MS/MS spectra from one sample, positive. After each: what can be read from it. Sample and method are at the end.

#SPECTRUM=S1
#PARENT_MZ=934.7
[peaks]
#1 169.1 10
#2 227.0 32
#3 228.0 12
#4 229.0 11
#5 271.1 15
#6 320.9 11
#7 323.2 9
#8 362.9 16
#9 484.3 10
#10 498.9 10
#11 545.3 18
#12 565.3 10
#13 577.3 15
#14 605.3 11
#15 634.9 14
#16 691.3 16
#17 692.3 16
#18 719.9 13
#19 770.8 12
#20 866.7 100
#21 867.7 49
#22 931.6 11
Best ion formula, uncertain: C48H97NNaO14+. This ion alone may not settle the call. Eluted at 11.8 min.

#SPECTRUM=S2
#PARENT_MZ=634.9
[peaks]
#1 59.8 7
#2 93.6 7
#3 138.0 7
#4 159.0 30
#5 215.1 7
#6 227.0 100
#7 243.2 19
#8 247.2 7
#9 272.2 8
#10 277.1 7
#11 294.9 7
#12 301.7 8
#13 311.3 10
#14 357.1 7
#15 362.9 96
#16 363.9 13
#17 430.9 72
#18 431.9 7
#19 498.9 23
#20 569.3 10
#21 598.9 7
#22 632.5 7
Likely inorganic or metal-containing ion. This scan alone may not settle the call. Eluted at 10.9 min.

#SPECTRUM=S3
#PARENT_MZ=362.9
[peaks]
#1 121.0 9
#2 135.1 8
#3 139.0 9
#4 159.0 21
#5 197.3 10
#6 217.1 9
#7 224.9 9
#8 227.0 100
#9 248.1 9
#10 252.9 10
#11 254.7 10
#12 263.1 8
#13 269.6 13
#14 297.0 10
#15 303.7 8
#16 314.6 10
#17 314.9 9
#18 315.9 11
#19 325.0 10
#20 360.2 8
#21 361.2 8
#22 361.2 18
Likely inorganic or metal-containing ion. This scan alone may not settle the call. Eluted at 9.5 min.

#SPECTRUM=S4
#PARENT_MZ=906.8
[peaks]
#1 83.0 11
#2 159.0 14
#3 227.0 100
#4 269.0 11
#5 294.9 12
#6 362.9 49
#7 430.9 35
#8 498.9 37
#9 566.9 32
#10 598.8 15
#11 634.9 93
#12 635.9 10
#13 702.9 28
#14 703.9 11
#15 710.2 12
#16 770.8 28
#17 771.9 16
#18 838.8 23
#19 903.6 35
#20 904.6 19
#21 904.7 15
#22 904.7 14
Best ion formula, uncertain: C57H112NO6+. This scan alone may not settle the call. Eluted at 12.2 min.

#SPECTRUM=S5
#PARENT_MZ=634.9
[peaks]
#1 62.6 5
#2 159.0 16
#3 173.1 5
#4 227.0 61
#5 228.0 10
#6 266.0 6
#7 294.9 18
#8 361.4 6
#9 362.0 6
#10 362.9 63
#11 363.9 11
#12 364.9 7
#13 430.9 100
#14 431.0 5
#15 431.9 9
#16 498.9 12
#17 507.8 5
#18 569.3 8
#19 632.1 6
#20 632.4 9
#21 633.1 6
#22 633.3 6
Likely inorganic or metal-containing ion. This scan alone may not settle the call. Eluted at 11.4 min.

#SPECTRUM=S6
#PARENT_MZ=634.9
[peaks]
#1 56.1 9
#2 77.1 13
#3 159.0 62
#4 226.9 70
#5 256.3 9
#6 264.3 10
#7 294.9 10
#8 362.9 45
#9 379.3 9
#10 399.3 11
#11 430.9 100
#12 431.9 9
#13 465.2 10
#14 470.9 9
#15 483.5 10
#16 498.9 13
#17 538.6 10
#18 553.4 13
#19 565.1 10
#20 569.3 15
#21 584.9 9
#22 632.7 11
Likely inorganic or metal-containing ion. This scan alone may not settle the call. Eluted at 11.4 min.

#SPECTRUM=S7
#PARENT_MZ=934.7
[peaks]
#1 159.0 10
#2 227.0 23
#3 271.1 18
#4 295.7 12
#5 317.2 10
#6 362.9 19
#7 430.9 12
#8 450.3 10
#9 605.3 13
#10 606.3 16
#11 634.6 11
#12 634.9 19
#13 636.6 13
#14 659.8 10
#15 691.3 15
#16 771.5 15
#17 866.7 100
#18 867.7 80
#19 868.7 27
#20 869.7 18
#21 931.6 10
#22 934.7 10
Best ion formula, uncertain: C48H97NNaO14+. This ion alone may not settle the call. Eluted at 11.8 min.

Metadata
Sample origin: Cyanobacteria
Acquired on: maXis
Preparation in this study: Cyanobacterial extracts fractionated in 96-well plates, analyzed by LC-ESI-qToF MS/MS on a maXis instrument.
Method: LC-ESI-qToF MS/MS, maXis
Title: Cyanobacteria
